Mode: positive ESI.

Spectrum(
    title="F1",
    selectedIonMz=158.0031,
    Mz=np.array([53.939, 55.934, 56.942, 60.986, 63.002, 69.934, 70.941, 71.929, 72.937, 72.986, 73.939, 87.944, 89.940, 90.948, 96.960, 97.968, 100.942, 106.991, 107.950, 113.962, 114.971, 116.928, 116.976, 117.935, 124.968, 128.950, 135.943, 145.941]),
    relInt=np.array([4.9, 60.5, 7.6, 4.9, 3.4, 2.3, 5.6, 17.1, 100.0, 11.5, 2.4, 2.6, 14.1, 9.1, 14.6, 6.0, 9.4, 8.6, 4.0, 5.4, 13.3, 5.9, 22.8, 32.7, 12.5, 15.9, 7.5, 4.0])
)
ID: Reads as inorganic or metal-containing ion. RT 940 s.

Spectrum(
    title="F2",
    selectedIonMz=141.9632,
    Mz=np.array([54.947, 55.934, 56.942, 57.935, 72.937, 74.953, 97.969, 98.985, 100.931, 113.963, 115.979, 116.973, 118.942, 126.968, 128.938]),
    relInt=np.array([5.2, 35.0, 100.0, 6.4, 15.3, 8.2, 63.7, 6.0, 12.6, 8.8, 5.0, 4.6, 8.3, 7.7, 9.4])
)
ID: Reads as inorganic or metal-containing ion. RT 943 s.

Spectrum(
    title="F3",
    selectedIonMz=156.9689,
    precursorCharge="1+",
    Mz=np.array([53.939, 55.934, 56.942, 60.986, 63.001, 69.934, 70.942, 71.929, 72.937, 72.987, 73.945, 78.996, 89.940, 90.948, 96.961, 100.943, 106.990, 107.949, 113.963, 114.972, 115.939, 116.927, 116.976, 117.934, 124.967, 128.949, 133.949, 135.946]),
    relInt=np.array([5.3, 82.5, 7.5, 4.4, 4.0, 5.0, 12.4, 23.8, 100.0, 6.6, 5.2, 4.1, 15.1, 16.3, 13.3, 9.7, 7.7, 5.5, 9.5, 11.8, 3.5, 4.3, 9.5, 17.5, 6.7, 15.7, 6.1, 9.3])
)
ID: Reads as inorganic or metal-containing ion. RT 944 s.

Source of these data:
Source: Mus musculus
Acquired on: impact II
Method: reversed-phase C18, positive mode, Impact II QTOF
Material: white adipose tissue
Data set: Analysis of dietary 13C6 isotope tracing through untargeted metabolomics - Reversephasepositive part
